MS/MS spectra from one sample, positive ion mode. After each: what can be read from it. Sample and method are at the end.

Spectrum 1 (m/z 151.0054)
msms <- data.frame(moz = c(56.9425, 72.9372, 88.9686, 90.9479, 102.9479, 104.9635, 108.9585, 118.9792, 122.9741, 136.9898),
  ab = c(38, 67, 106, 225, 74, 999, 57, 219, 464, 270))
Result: Reads as inorganic or metal-containing ion. Retention 9.7 min.

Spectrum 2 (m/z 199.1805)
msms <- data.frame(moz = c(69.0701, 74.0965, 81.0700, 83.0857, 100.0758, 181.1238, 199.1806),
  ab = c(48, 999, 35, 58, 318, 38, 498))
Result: Tentatively 3-cyclohexyl-1,1-diethylurea, CCN(CC)C(=O)NC1CCCCC1 or a related isomer (C11H22N2O, [M+H]+). Retention 9.8 min.
Candidates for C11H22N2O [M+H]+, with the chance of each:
  3-cyclohexyl-1,1-diethylurea, CCN(CC)C(=O)NC1CCCCC1 (28%)
  other (72%)
Peak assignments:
  69.0701 = C5H9+
  74.0965 = C4H12N+
  83.0857 = C6H11+
  100.0758 = C5H10NO+
  199.1806 = precursor

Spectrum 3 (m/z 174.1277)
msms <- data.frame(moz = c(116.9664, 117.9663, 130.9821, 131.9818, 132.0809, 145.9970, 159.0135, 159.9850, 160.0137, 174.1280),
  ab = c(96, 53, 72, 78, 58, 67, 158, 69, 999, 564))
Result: Best ion formula, uncertain: C12H16N+. Another ion of the same compound would help confirm this. Much of the strong signal is not assigned to this ion. Retention 9.8 min.

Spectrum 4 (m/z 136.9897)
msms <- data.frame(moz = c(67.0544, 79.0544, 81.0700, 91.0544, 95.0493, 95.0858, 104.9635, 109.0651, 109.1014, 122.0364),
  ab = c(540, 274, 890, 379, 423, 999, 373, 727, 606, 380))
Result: Precursor loses CH4O to 104.9635. Retention 9.7 min.

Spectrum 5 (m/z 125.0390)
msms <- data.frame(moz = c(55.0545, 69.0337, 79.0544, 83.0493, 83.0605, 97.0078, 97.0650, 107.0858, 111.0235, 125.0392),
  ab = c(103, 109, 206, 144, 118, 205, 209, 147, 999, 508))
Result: Precursor loses C2H4 to 97.0078. Retention 9.8 min.

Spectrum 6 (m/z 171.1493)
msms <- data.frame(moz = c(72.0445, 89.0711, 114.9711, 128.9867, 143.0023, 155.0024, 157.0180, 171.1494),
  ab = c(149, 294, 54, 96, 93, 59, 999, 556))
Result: Best ion formula, uncertain: C9H19N2O+. Much of the strong signal is not assigned to this ion. Retention 9.7 min.

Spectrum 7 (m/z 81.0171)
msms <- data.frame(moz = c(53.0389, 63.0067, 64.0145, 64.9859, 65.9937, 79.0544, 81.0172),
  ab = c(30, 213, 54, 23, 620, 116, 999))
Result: Precursor loses H2O to 63.0067. Retention 9.7 min.

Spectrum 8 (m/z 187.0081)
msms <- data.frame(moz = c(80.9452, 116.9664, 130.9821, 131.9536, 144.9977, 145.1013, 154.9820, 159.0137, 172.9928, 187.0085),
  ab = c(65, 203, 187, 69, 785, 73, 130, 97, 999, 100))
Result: Precursor loses CH4O to 154.9820, C2H2O to 144.9977. Retention 9.8 min.

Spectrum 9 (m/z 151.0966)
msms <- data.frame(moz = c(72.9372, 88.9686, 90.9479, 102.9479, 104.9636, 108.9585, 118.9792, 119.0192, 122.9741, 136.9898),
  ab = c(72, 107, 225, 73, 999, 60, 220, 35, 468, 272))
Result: Ion C6H15O4+, likely [M+H]+ of C6H14O4; structure open. Much of the strong signal is not assigned to this ion. Retention 9.7 min.

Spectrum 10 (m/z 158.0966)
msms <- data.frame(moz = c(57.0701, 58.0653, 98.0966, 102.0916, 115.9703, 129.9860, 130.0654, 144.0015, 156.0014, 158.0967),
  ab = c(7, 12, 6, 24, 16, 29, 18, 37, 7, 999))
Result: Best ion formula, uncertain: C11H12N+. A better scan would help confirm this. Retention 9.7 min.

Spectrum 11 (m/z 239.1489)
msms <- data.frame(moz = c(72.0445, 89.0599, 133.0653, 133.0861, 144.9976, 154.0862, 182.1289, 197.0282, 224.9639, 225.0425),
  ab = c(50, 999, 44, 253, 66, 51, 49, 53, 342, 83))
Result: [M+H]+ of C10H22O6; best candidate, uncertain: pentaethylene glycol, OCCOCCOCCOCCOCCO. Retention 9.8 min.
Candidates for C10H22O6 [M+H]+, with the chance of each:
  pentaethylene glycol, OCCOCCOCCOCCOCCO (50%)
  2-[2-[1-[2-(2-hydroxyethoxy)ethoxy]ethoxy]ethoxy]ethanol, CC(OCCOCCO)OCCOCCO (5%)
  other (45%)
Peak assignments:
  89.0599 = C4H9O2+
  133.0861 = C6H13O3+

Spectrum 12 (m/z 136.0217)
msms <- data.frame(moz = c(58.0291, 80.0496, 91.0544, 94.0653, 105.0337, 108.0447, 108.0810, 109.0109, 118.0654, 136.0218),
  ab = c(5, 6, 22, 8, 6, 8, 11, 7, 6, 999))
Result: Best ion formula, uncertain: C7H6NS+. Retention 9.7 min.

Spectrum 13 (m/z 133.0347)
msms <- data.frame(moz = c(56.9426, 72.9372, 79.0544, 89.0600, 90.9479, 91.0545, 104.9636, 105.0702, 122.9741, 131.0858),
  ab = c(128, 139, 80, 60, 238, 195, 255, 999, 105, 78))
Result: Unknown. Retention 9.8 min.

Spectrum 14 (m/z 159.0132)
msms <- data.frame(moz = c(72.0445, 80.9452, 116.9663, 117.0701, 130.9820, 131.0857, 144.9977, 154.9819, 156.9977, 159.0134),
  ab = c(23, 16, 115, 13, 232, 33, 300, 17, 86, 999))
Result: Precursor loses C2H4 to 130.9820, C3H6 to 116.9663. Retention 9.7 min.

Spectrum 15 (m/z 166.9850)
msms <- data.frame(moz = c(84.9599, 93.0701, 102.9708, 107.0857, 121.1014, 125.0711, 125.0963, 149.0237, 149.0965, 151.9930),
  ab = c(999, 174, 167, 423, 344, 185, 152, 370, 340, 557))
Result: Reads as inorganic or metal-containing ion. A better scan would help confirm this. Retention 9.7 min.

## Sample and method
Mass spectrometer: Q Exactive HF
Method: LC-HRMS Q Exactive HF, positive mode
Setting: river, Luxembourg monitoring
Material: river surface water
Extract: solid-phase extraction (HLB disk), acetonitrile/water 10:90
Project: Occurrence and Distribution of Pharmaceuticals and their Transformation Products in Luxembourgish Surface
